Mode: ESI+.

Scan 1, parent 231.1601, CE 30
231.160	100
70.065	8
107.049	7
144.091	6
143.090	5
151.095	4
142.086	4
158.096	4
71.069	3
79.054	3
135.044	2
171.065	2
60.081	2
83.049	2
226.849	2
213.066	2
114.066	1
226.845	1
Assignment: By mass alone: 158.096 C11H12N+, 83.049 C5H7O+, 70.065 C4H8N+. Possible markers: 70.065 (proline immonium).

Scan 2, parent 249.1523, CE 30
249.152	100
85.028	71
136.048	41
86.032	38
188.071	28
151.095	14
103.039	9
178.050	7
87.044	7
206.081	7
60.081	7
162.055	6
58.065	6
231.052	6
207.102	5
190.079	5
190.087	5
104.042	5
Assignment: Best ion formula, uncertain: C11H22NO5+. What was isolated is the M+1 isotope of that ion.

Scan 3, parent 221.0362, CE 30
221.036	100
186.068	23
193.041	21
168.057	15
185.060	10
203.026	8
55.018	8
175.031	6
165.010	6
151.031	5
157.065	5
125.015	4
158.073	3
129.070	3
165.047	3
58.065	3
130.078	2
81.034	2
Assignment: Ion C12H10ClO2+, likely [M+H]+ of C12H9ClO2; structure open. Estimated probability 0.76.
Peak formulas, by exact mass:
55.018 C3H3O+
81.034 C5H5O+
125.015 C7H6Cl+ (C5H4O2 lost)
129.070 C10H9+ (C2HClO2 lost)
130.078 C10H10+•
151.031 C9H8Cl+ (C3H2O2 lost)
157.065 C11H9O+ (CHClO lost)
158.073 C11H10O+•
165.010 C9H6ClO+ (C3H4O lost)
165.047 C10H10Cl+ (C2O2 lost)
168.057 C12H8O+•
175.031 C11H8Cl+ (CH2O2 lost)
185.060 C12H9O2+ (HCl lost)
186.068 C12H10O2+•
193.041 C11H10ClO+ (CO lost)
203.026 C12H8ClO+ (H2O lost)
221.036 C12H10ClO2+ (precursor)

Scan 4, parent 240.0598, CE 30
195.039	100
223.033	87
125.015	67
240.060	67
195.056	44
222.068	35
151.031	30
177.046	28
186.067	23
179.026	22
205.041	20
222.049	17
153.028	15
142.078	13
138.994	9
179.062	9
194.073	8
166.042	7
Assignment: Ion formula C12H13ClNO2+; adduct and structure open. What was isolated is the M+2 isotope of that ion.

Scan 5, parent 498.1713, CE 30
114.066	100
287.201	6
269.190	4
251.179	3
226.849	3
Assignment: By mass alone: 114.066 C4H8N3O+. Ranked ion formulas (unconfirmed): C21H28N3O11+ (70% of fragment height).

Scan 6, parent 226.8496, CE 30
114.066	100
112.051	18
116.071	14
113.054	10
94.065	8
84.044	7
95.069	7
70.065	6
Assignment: No annotation.

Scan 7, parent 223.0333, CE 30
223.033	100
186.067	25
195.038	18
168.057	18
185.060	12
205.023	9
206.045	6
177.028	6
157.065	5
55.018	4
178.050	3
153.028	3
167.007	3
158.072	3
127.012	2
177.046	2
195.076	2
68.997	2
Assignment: Ion C12H10ClO2+, likely [M+H]+ of C12H9ClO2; structure open. What was isolated is the M+2 isotope of that ion. Estimated probability 0.72.

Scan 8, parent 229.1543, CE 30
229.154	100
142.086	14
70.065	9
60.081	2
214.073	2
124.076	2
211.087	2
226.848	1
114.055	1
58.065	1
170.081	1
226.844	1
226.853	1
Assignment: [M]+ of C11H21N2O3; best candidate, uncertain: Tmap, CC(C(=O)N1CCCC1C(=O)[O-])[N+](C)(C)C. Estimated probability 0.69.
Peak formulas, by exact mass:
58.065 C3H8N+
60.081 C3H10N+
70.065 C4H8N+
114.055 C5H8NO2+
124.076 C7H10NO+
142.086 C7H12NO2+ (C4H9NO lost)
170.081 C8H12NO3+ (C3H9N lost)
229.154 C11H21N2O3+ (precursor)
Ranked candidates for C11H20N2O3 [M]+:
Tmap, CC(C(=O)N1CCCC1C(=O)[O-])[N+](C)(C)C 69%
something else 31%
